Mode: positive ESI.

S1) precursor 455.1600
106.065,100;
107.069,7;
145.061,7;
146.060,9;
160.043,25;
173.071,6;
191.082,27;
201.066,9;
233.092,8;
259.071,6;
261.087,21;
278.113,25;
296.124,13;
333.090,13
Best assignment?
Likely formula C19H26N4O7S ([M+H]+, ion C19H27N4O7S+). tR 1.7 min.
Assigned peaks: 333.090 C16H17N2O4S+ (C3H10N2O3 lost) | 296.124 C13H18N3O5+ (C6H9NO2S lost) | 278.113 C13H16N3O4+ (C6H11NO3S lost) | 233.092 C12H13N2O3+ | 191.082 C10H11N2O2+ | 173.071 C10H9N2O+ | 160.043 C6H10NO2S+ | 146.060 C9H8NO+ | 145.061 C5H9N2O3+ | 106.065 C7H8N+
Ranked candidates for C19H26N4O7S [M+H]+: CC1(C)SC(C(NC(=O)C(N)c2ccccc2)C(=O)NC(CO)C(=O)O)NC1C(=O)O (in silico), p=0.18 | not listed, p=0.82

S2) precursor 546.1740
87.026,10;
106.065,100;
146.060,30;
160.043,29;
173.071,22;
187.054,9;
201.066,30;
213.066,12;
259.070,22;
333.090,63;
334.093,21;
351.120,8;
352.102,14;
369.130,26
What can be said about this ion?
Low-mass fragments fit 106.065 C7H8N+. No confident formula. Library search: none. tR 1.7 min.

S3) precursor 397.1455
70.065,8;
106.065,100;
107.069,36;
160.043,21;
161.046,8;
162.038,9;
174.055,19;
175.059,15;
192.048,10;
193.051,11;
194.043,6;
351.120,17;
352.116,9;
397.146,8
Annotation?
Tentative composition C17H26NaO9+. A better scan would help confirm this. Much of the strong signal is not assigned to this ion. tR 1.7 min.

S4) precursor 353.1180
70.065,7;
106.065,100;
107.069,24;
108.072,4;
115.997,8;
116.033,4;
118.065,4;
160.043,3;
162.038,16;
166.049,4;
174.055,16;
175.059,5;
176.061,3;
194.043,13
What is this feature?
Low-mass fragments fit 106.065 C7H8N+, 70.065 C4H8N+. No confident formula. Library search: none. tR 1.7 min.

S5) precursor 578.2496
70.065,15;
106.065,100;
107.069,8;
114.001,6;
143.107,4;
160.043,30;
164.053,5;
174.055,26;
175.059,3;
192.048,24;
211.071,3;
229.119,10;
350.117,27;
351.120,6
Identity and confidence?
Low-mass fragments fit 106.065 C7H8N+, 70.065 C4H8N+. Possible markers: 70.065 (proline immonium). No confident formula. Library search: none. tR 1.7 min.

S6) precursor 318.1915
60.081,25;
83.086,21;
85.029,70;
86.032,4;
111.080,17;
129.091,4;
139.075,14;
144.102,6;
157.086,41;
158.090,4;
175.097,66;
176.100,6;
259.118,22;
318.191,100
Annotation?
Tentatively the lipid CAR 8:1;O2 (C15H27NO6, [M+H]+). tR 1.7 min.
Assigned peaks: 318.191 C15H28NO6+ (precursor) | 259.118 C12H19O6+ (C3H9N lost) | 175.097 C8H15O4+ (C7H13NO2 lost) | 157.086 C8H13O3+ (C7H15NO3 lost) | 144.102 C7H14NO2+ (C8H14O4 lost) | 139.075 C8H11O2+ (C7H17NO4 lost) | 129.091 C7H13O2+ (C8H15NO4 lost) | 111.080 C7H11O+ | 85.029 C4H5O2+ | 83.086 C6H11+ | 60.081 C3H10N+

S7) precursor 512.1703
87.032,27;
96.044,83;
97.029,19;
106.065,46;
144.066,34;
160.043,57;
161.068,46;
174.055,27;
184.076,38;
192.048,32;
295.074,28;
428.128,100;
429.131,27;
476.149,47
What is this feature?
Precursor loses 2 H2O to 476.149. Low-mass fragments fit 144.066 C6H10NO3+, 106.065 C7H8N+, 97.029 C5H5O2+, 96.044 C5H6NO+. Candidate ion formulas, none certain: C22H30N3O9S+, score 0.23. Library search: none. tR 1.7 min.

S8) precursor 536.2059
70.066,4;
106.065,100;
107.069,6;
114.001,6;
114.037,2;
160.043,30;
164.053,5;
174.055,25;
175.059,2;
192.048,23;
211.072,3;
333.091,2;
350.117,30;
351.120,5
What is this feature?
Likely formula C25H33N3O8S ([M+H]+, ion C25H34N3O8S+). tR 1.8 min.
Assigned peaks: 350.117 C16H20N3O4S+ (C9H14O4 lost) | 192.048 C10H10NOS+ | 174.055 C10H8NO2+ | 164.053 C9H10NS+ | 160.043 C6H10NO2S+ | 114.001 C4H4NOS+ | 106.065 C7H8N+ | 70.066 C4H8N+

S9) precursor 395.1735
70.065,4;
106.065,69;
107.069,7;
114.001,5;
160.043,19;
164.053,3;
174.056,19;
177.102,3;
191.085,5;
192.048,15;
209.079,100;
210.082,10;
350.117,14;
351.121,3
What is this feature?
Tentative composition C21H23N4O4+. tR 1.8 min.
Assigned peaks: 209.079 C9H11N3O3+• | 174.056 C10H8NO2+ | 106.065 C7H8N+

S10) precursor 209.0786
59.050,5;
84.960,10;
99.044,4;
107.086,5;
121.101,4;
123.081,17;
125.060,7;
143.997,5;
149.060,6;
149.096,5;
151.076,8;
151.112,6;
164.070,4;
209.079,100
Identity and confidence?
Likely formula C9H14O4 ([M+Na]+, ion C9H14NaO4+). Another ion of the same compound would help confirm this. tR 1.8 min.
Assigned peaks: 209.079 C9H14NaO4+ (precursor) | 151.076 C9H11O2+ (H3NaO2 lost) | 149.060 C9H9O2+ (H5NaO2 lost) | 125.060 C7H9O2+ (C2H5NaO2 lost) | 123.081 C8H11O+ (CH3NaO3 lost) | 107.086 C8H11+ (CH3NaO4 lost) | 99.044 C5H7O2+ (C4H7NaO2 lost) | 59.050 C3H7O+ (C6H7NaO3 lost)

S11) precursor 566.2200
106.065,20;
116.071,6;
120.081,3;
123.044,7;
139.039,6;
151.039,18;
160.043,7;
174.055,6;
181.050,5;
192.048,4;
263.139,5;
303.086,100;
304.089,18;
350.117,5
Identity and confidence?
Tentative composition C27H36NO12+. tR 1.8 min.
Assigned peaks: 303.086 C16H15O6+ | 181.050 C9H9O4+ | 174.055 C10H8NO2+ | 151.039 C8H7O3+ | 139.039 C7H7O3+ | 123.044 C7H7O2+

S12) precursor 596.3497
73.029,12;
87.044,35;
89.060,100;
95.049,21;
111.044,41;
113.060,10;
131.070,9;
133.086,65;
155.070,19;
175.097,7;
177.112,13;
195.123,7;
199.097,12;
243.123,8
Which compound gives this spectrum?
Low-mass fragments fit 155.070 C8H11O3+, 133.086 C6H13O3+, 131.070 C6H11O3+, 113.060 C6H9O2+, 111.044 C6H7O2+, 95.049 C6H7O+, 89.060 C4H9O2+, 87.044 C4H7O2+, 73.029 C3H5O2+. Possible markers: 133.086 (polyethylene glycol unit), 89.060 (polyethylene glycol unit). No confident formula. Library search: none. tR 1.8 min.

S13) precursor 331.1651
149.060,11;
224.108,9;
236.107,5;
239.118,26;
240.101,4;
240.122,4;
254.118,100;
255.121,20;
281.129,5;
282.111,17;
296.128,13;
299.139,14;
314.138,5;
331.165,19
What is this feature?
Likely formula C18H22N2O4 ([M+H]+, ion C18H23N2O4+). tR 1.8 min.
Assigned peaks: 331.165 C18H23N2O4+ (precursor) | 314.138 C18H20NO4+ (NH3 lost) | 299.139 C17H19N2O3+ (CH4O lost) | 296.128 C18H18NO3+ (H2O + NH3 lost) | 282.111 C17H16NO3+ (CH7NO lost) | 281.129 C17H17N2O2+ (CH6O2 lost) | 254.118 C16H16NO2+ (C2H7NO2 lost) | 240.101 C15H14NO2+ (C3H9NO2 lost) | 239.118 C15H15N2O+ (C3H8O3 lost) | 236.107 C16H14NO+ (C2H9NO3 lost) | 224.108 C15H14NO+ (C3H9NO3 lost) | 149.060 C9H9O2+ (C9H14N2O2 lost)

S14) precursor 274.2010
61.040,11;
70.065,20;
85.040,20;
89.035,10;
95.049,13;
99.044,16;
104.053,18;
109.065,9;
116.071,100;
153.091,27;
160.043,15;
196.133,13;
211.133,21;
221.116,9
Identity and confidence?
Tentative composition C14H28NO4+. tR 1.8 min.
Assigned peaks: 211.133 C12H19O3+ (C2H9NO lost) | 196.133 C11H18NO2+ (C3H10O2 lost) | 116.071 C5H10NO2+ (C9H18O2 lost) | 109.065 C7H9O+ (C7H19NO3 lost) | 99.044 C5H7O2+ (C9H21NO2 lost) | 95.049 C6H7O+ (C8H21NO3 lost) | 70.065 C4H8N+

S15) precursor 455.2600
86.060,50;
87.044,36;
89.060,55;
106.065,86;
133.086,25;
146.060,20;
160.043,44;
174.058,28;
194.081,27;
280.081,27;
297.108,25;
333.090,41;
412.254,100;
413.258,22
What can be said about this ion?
Precursor loses HNCO to 412.254. Low-mass fragments fit 133.086 C6H13O3+, 106.065 C7H8N+, 89.060 C4H9O2+, 87.044 C4H7O2+, 86.060 C4H8NO+. Possible markers: 133.086 (polyethylene glycol unit), 89.060 (polyethylene glycol unit). No confident formula. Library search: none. tR 1.8 min.

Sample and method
Source: Homo sapiens
Mass spectrometer: Q Exactive
Method: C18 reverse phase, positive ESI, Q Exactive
Time: day 5
Extract: ethanol-water (9:1)
Material: feces
Keywords: SEED, untargeted metabolomics, fecal
